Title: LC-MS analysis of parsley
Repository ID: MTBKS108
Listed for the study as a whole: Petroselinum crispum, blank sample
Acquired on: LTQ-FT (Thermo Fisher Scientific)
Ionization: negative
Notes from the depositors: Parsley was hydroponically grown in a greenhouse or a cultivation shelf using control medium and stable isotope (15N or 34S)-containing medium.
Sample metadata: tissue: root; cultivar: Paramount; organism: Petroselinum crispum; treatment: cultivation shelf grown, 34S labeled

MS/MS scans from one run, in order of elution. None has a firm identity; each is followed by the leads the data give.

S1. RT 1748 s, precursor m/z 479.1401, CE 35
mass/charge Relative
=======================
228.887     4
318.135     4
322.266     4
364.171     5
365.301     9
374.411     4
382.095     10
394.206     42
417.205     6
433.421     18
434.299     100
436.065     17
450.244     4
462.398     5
Tentative composition C19H27O14-. Some main peaks are unassigned, so the spectrum may be mixed.

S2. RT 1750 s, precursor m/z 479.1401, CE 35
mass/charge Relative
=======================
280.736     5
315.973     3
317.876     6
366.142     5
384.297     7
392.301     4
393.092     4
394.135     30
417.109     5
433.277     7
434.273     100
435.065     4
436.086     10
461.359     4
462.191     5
Tentative composition C19H27O14-. Another ion of the same compound would help confirm this. Some main peaks are unassigned, so the spectrum may be mixed.

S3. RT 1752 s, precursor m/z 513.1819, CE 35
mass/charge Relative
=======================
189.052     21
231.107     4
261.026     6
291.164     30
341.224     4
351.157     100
The ion is C20H33O15-. This scan alone may not settle the call. Some main peaks are unassigned, so the spectrum may be mixed.

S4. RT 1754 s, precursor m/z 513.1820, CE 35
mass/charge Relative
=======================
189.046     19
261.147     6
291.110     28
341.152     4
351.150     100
The ion is C20H33O15-. This scan alone may not settle the call.

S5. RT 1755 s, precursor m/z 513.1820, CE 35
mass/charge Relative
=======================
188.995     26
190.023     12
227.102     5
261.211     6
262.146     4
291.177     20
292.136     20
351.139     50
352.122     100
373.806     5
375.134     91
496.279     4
The ion is C20H33O15-. This scan alone may not settle the call.

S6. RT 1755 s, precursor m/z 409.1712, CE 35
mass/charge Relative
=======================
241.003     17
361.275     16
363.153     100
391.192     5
Tentative composition C17H29O11-. This scan alone may not settle the call. Some main peaks are unassigned, so the spectrum may be mixed.

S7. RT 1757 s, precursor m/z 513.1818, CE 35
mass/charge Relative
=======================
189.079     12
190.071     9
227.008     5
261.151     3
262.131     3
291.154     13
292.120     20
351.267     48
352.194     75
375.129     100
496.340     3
The ion is C20H33O15-. This scan alone may not settle the call. Some main peaks are unassigned, so the spectrum may be mixed.

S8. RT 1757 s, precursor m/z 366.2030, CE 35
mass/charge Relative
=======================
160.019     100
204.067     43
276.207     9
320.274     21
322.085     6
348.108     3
Ranked ion formulas (unconfirmed): C18H28N3O5- 0.57. Under C18H28N3O5-: peaks explained: 276.207 C16H26N3O-, 204.067 C11H10NO3-.
